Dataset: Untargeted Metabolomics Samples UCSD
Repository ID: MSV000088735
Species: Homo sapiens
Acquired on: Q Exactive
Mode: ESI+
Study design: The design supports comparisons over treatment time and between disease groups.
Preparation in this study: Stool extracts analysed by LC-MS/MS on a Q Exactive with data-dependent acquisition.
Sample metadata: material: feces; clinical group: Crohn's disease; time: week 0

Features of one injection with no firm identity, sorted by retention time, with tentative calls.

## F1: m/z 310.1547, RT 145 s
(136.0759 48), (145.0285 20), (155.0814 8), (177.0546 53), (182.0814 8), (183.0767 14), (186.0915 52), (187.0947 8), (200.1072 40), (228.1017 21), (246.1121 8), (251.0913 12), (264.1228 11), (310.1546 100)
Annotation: Ion formula probably C18H20N3O2+.
Assigned peaks: 136.0759 C8H10NO+ (C10H10N2O lost); 145.0285 C9H5O2+ (C9H15N3 lost); 155.0814 C7H11N2O2+ (C11H9N lost); 186.0915 C12H12NO+ (C6H8N2O lost); 200.1072 C13H14NO+ (C5H6N2O lost); 228.1017 C14H14NO2+ (C4H6N2 lost); 310.1546 C18H20N3O2+ (precursor)
Chance of each structure for C18H19N3O2 [M+H]+: Cc1nccn1CC1CCc2c(c3cccc(O)c3n2C)C1=O, p=0.20; Cc1nccn1CC1CCc2c(c3cc(O)ccc3n2C)C1=O, p=0.08; Cc1nccn1CC1CCc2c(c3ccc(O)cc3n2C)C1=O, p=0.06; something else, p=0.66

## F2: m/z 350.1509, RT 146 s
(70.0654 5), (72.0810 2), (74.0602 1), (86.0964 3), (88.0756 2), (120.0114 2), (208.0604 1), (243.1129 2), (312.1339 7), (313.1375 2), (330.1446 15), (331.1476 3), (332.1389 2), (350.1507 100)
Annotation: Ion formula probably C17H21FN3O4+.
Assigned peaks: 70.0654 C4H8N+; 72.0810 C4H10N+; 74.0602 C3H8NO+; 86.0964 C5H12N+; 88.0756 C4H10NO+; 208.0604 C10H10NO4+ (C7H11FN2 lost); 243.1129 C14H15N2O2+ (C3H6FNO2 lost); 312.1339 C17H18N3O3+ (H3FO lost); 330.1446 C17H20N3O4+ (HF lost); 350.1507 C17H21FN3O4+ (precursor)

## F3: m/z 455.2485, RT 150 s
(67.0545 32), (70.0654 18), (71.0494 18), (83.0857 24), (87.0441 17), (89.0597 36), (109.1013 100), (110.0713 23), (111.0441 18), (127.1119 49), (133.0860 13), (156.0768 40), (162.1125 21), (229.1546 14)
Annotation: Fragments with one fitting formula: 162.1125 C7H16NO3+, 156.0768 C6H10N3O2+, 133.0860 C6H13O3+, 127.1119 C8H15O+, 111.0441 C6H7O2+, 110.0713 C5H8N3+, 109.1013 C8H13+, 89.0597 C4H9O2+, 87.0441 C4H7O2+, 83.0857 C6H11+, 71.0494 C4H7O+, 70.0654 C4H8N+, 67.0545 C5H7+. No confident formula. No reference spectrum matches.

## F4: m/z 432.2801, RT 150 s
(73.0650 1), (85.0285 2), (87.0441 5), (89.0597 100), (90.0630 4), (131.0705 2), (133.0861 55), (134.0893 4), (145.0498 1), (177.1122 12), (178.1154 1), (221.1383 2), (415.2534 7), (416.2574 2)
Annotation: [M+NH4]+ of C18H38O10, probably Nonaethylene glycol, OCCOCCOCCOCCOCCOCCOCCOCCOCCO.
Assigned peaks: 87.0441 C4H7O2+; 89.0597 C4H9O2+ (*CCOCCO); 133.0861 C6H13O3+ (*CCOCCOCCO); 177.1122 C8H17O4+ (*CCOCCOCCOCCO); 415.2534 C18H39O10+ (NH3 lost)
Chance of each structure for C18H38O10 [M+NH4]+: Nonaethylene glycol, OCCOCCOCCOCCOCCOCCOCCOCCOCCO, p=0.88; something else, p=0.12

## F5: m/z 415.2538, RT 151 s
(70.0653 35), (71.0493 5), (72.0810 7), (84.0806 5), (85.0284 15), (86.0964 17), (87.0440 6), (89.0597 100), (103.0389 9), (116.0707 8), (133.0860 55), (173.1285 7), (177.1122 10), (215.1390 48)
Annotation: Fragments with one fitting formula: 173.1285 C8H17N2O2+, 133.0860 C6H13O3+, 116.0707 C5H10NO2+, 103.0389 C4H7O3+, 89.0597 C4H9O2+, 87.0440 C4H7O2+, 86.0964 C5H12N+, 85.0284 C4H5O2+, 84.0806 C5H10N+, 72.0810 C4H10N+, 70.0653 C4H8N+. No confident formula. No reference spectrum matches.

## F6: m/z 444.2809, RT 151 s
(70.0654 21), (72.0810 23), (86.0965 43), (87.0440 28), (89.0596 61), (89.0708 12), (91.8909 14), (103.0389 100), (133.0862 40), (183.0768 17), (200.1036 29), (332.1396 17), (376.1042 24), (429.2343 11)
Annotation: Ion C20H38N5O6+, likely [M+H]+ of C20H37N5O6; structure open. This scan alone may not settle the call.
Assigned peaks: 70.0654 C4H8N+; 72.0810 C4H10N+; 86.0965 C5H12N+; 87.0440 C4H7O2+; 89.0596 C4H9O2+; 89.0708 C3H9N2O+; 103.0389 C4H7O3+; 133.0862 C6H13O3+; 183.0768 C8H11N2O3+; 200.1036 C8H14N3O3+

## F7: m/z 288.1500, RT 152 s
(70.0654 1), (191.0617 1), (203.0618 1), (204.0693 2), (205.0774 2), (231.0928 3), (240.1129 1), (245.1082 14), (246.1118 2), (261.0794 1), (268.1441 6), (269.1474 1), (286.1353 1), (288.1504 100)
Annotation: [M+H]+ of C16H18FN3O, probably 1-cyclopropyl-6-fluoro-7-piperazin-1-ylquinolin-4-one, O=c1ccn(C2CC2)c2cc(N3CCNCC3)c(F)cc12. Likely class: Quinolines and derivatives.
Assigned peaks: 70.0654 C4H8N+; 191.0617 C10H8FN2O+ (C6H11N lost); 203.0618 C11H8FN2O+ (C5H11N lost); 204.0693 C11H9FN2O+•; 205.0774 C11H10FN2O+ (C5H9N lost); 231.0928 C13H12FN2O+ (C3H7N lost); 240.1129 C14H14N3O+ (C2H5F lost); 245.1082 C14H14FN2O+ (C2H5N lost); 268.1441 C16H18N3O+ (HF lost); 288.1504 C16H19FN3O+ (precursor)
Chance of each structure for C16H18FN3O [M+H]+: 1-cyclopropyl-6-fluoro-7-piperazin-1-ylquinolin-4-one, O=c1ccn(C2CC2)c2cc(N3CCNCC3)c(F)cc12, p=0.74; something else, p=0.26

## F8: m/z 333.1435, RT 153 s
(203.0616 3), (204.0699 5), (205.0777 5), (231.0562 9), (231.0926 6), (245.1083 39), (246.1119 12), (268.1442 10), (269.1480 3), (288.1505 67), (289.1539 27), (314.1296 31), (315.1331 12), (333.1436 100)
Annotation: Reads as calcium adduct ion (CaC17H27NOS+).

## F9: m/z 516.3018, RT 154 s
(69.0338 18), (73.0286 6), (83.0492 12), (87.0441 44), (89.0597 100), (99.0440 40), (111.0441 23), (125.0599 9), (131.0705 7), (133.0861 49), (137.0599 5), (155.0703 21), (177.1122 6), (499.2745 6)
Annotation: Ion formula probably C22H46NO12+.
Assigned peaks: 69.0338 C4H5O+; 73.0286 C3H5O2+; 83.0492 C5H7O+; 87.0441 C4H7O2+; 89.0597 C4H9O2+; 99.0440 C5H7O2+; 111.0441 C6H7O2+; 125.0599 C7H9O2+; 131.0705 C6H11O3+; 133.0861 C6H13O3+; 137.0599 C8H9O2+; 155.0703 C8H11O3+; 177.1122 C8H17O4+; 499.2745 C22H43O12+ (NH3 lost)
Chance of each structure for C22H42O12 [M+NH4]+: OCCOCCOCCOCCOC1COC2C(OCCOCCOCCOCCO)COC12, p=0.28; O=C(CCCCC(=O)OCCOCCOCCOCCO)OCCOCCOCCOCCO, p=0.06; OCCOCCOCCOCCOCCOC1COC2C(OCCOCCOCCO)COC12 (in silico), p=0.03; something else, p=0.63

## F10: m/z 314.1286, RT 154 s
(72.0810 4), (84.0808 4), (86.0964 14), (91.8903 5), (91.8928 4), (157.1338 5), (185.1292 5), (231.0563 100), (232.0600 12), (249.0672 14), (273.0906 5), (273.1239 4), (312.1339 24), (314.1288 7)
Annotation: Fragments with one fitting formula: 157.1338 C8H17N2O+, 86.0964 C5H12N+. No confident formula. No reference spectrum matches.

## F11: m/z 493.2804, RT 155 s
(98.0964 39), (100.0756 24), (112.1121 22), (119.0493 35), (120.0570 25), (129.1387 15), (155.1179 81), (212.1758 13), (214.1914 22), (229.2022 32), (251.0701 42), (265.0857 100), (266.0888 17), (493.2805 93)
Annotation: Tentatively O=C1C2c3cc(ccc3OC2c2ccc(O)cc2)C2CC(O)=NCCCN1CCCCNCCCN2 or a related isomer (C28H36N4O4, [M+H]+). Likely class: 2-arylbenzofuran flavonoids.
Assigned peaks: 98.0964 C6H12N+; 100.0756 C5H10NO+; 112.1121 C7H14N+; 119.0493 C8H7O+; 120.0570 C8H8O+•; 129.1387 C7H17N2+; 155.1179 C8H15N2O+; 212.1758 C11H22N3O+; 214.1914 C11H24N3O+; 229.2022 C11H25N4O+; 251.0701 C16H11O3+; 265.0857 C17H13O3+; 493.2805 C28H37N4O4+ (precursor)
Chance of each structure for C28H36N4O4 [M+H]+: O=C1C2c3cc(ccc3OC2c2ccc(O)cc2)C2CC(O)=NCCCN1CCCCNCCCN2, p=0.35; O=C1CC2NCCCNCCCCN(CCCN1)C(=O)C=Cc1ccc(O)c(c1)Oc1ccc2cc1, p=0.12; O=C1CC2NCCCNCCCCN(CCCN1)C(=O)C1c3c(cccc32)OC1c1ccc(O)cc1, p=0.11; O=C1CC2NCCCCNCCCN(CCCN1)C(=O)C1c3cc2ccc3OC1c1ccc(O)cc1, p=0.06; something else, p=0.36

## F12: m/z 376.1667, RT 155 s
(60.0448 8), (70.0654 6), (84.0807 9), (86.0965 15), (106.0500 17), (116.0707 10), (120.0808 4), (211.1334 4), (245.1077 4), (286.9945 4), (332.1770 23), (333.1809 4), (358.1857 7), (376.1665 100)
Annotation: Ion C19H23FN3O4+, likely [M+H]+ of C19H22FN3O4; structure open. Likely class: Quinolines and derivatives.
Assigned peaks: 60.0448 C2H6NO+; 70.0654 C4H8N+; 84.0807 C5H10N+; 86.0965 C5H12N+; 106.0500 C3H8NO3+; 116.0707 C5H10NO2+; 120.0808 C8H10N+; 332.1770 C18H23FN3O2+ (CO2 lost); 376.1665 C19H23FN3O4+ (precursor)

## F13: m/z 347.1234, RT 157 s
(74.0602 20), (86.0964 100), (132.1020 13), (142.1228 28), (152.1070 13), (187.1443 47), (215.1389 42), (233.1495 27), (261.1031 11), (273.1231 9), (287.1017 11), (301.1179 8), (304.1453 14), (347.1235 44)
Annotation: Ion formula probably C17H19N2O6+. This scan alone may not settle the call.

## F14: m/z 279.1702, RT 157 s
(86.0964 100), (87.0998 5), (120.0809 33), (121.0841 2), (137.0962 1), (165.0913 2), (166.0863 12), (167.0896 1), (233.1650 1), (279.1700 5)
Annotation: Tentatively H-Leu-Phe-OH, CC(C)CC(N)C(=O)NC(Cc1ccccc1)C(=O)O or a related isomer (C15H22N2O3, [M+H]+).
Assigned peaks: 86.0964 C5H12N+ (C10H11NO3 lost); 120.0809 C8H10N+ (C7H13NO3 lost); 166.0863 C9H12NO2+ (C6H11NO lost); 279.1700 C15H23N2O3+ (precursor)
Chance of each structure for C15H22N2O3 [M+H]+: H-Leu-Phe-OH, CC(C)CC(N)C(=O)NC(Cc1ccccc1)C(=O)O, p=0.53; H-Ile-Phe, CCC(C)C(N)C(=O)NC(Cc1ccccc1)C(=O)O, p=0.06; something else, p=0.41

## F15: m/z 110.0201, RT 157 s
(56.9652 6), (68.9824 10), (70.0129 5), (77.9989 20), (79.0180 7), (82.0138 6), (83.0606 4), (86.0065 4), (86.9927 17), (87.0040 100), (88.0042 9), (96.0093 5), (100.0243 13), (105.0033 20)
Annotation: Reads as magnesium adduct ion (MgC2H4N3O+).

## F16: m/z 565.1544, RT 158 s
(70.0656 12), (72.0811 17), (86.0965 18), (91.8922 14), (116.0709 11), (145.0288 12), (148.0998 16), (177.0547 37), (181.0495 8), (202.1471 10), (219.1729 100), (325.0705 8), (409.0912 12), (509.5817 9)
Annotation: Fragments with one fitting formula: 116.0709 C5H10NO2+, 86.0965 C5H12N+, 72.0811 C4H10N+, 70.0656 C4H8N+. No confident formula. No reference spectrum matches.

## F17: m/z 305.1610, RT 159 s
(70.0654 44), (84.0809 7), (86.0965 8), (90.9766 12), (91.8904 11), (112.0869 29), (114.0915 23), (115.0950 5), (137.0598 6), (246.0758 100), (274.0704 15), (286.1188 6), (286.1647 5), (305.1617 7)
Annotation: Fragments with one fitting formula: 114.0915 C6H12NO+, 112.0869 C5H10N3+, 86.0965 C5H12N+, 84.0809 C5H10N+, 70.0654 C4H8N+. No confident formula. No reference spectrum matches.

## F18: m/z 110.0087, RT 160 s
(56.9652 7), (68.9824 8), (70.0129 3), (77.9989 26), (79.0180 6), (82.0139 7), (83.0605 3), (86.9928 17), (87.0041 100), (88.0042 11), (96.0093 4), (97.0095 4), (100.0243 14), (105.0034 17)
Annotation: Reads as magnesium adduct ion (MgC3H4NO2+).

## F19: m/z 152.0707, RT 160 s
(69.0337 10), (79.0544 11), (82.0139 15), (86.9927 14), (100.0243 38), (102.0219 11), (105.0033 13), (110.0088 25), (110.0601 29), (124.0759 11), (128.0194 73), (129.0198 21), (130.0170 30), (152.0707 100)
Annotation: The ion is C8H10NO2+. Much of the strong signal is not assigned to this ion.

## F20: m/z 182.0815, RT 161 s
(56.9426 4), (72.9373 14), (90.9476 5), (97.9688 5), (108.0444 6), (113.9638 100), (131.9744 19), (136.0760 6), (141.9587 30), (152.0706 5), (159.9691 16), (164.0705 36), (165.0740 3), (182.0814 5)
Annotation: Ion formula probably C9H12NO3+. Much of the strong signal is not assigned to this ion.

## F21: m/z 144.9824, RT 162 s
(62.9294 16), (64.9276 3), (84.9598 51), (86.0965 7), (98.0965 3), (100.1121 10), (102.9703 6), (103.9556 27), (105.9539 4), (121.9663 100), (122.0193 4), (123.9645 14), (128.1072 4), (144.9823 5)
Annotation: Reads as inorganic or metal-containing ion.

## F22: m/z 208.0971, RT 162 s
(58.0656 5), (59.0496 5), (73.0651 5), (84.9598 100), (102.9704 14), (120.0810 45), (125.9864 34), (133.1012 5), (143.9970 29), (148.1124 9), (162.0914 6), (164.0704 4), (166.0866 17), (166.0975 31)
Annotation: [M+H]+ of C11H13NO3, probably N-acetylphenylalanine, CC(=O)NC(Cc1ccccc1)C(=O)O. Much of the strong signal is not assigned to this ion.

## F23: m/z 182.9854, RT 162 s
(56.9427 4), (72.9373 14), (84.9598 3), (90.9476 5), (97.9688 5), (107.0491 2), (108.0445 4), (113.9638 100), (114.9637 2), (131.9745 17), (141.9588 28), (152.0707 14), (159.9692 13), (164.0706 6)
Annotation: Reads as inorganic or metal-containing ion.

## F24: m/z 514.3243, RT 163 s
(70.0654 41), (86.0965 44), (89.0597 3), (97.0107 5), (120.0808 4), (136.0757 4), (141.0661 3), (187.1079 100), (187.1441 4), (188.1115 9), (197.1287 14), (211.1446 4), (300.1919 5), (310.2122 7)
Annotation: Ion formula probably C24H44N5O7+.
Assigned peaks: 70.0654 C4H8N+; 86.0965 C5H12N+; 187.1079 C8H15N2O3+; 187.1441 C9H19N2O2+; 197.1287 C10H17N2O2+; 300.1919 C14H26N3O4+; 310.2122 C16H28N3O3+

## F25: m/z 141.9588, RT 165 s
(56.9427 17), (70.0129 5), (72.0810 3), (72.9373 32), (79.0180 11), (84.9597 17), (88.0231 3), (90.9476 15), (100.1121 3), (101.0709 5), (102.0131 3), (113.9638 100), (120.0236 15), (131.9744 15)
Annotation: Reads as inorganic or metal-containing ion.

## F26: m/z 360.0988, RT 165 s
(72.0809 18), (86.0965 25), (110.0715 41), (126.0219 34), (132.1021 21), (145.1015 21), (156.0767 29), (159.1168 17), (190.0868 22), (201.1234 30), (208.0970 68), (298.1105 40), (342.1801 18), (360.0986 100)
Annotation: Fragments with one fitting formula: 159.1168 C12H15+, 156.0767 C6H10N3O2+, 145.1015 C11H13+, 132.1021 C6H14NO2+, 110.0715 C5H8N3+, 86.0965 C5H12N+, 72.0809 C4H10N+. Formula candidates: C15H19N3NaO4S+ 0.11. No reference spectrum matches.

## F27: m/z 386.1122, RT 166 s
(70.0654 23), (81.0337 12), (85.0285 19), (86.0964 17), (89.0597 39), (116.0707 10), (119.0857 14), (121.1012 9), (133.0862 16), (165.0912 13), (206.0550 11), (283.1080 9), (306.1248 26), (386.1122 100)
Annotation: Fragments with one fitting formula: 165.0912 C10H13O2+, 133.0862 C6H13O3+, 121.1012 C9H13+, 119.0857 C9H11+, 116.0707 C5H10NO2+, 89.0597 C4H9O2+, 86.0964 C5H12N+, 85.0285 C4H5O2+, 81.0337 C5H5O+, 70.0654 C4H8N+. No confident formula. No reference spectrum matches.

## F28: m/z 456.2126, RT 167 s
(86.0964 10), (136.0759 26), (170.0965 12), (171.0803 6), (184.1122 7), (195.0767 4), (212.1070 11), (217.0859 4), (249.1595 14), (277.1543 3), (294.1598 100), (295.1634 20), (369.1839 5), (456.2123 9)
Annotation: Precursor loses C6H10O5 to 294.1598. Formula candidates: C24H30N3O6+ 0.87. The first would be C24H29N3O6 as [M+H]+. If C24H30N3O6+: peaks explained: 294.1598 C18H20N3O+, 249.1595 C14H21N2O2+, 212.1070 C14H14NO+, 195.0767 C9H11N2O3+, 184.1122 C13H14N+, 171.0803 C12H11O+, 170.0965 C12H12N+, 136.0759 C8H10NO+, 86.0964 C5H12N+. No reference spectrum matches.

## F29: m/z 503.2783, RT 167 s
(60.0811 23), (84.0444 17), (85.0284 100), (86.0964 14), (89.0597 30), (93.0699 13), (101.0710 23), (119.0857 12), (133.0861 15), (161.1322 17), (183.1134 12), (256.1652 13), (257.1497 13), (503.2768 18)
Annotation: Fragments with one fitting formula: 161.1322 C12H17+, 133.0861 C6H13O3+, 119.0857 C9H11+, 101.0710 C4H9N2O+, 93.0699 C7H9+, 89.0597 C4H9O2+, 86.0964 C5H12N+, 85.0284 C4H5O2+, 84.0444 C4H6NO+, 60.0811 C3H10N+. Formula candidates: C24H43N2O7S+ 0.31. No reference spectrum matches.
